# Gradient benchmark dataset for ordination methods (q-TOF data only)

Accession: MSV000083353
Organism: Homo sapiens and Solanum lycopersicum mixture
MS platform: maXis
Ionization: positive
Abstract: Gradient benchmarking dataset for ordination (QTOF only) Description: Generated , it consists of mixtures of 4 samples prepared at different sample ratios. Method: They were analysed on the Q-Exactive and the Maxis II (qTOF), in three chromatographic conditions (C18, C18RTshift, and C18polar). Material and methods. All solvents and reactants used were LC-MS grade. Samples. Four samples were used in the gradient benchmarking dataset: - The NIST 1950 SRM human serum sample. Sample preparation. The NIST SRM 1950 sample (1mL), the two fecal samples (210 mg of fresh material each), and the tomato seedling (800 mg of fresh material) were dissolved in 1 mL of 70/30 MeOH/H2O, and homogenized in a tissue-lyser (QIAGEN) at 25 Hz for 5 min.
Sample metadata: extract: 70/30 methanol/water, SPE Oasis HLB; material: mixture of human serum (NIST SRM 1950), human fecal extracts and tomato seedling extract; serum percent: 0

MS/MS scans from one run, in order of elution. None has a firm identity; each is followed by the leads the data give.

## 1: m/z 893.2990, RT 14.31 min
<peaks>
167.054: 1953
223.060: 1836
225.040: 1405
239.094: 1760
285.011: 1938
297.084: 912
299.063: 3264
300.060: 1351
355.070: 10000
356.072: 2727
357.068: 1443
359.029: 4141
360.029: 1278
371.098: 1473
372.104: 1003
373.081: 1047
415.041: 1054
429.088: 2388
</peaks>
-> Likely siloxane background ion. Estimated probability 0.95.

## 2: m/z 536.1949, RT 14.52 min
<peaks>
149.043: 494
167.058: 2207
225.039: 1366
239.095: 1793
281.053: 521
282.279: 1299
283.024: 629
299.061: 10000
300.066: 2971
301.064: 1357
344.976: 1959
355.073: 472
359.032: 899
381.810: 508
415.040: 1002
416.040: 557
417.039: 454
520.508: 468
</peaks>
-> Likely siloxane background ion. Estimated probability 0.95.

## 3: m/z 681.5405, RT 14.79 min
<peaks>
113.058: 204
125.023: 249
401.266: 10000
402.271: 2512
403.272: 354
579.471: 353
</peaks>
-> Best ion formula, uncertain: C44H73O5+. A better scan would help confirm this. Estimated probability 0.73.
Peaks:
- 401.266 = C25H37O4+

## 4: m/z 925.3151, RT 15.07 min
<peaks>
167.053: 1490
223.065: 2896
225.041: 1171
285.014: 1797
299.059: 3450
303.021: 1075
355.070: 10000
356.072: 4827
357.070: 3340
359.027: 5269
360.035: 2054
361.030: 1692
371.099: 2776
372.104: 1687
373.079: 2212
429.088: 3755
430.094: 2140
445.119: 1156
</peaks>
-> Likely siloxane background ion. Estimated probability 0.95.

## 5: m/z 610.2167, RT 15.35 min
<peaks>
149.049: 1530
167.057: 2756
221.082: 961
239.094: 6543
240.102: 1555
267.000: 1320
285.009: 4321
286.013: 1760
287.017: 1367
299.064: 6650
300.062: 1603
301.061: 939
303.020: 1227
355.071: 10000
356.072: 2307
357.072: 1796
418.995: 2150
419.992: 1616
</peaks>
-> Likely siloxane background ion. Estimated probability 0.95.
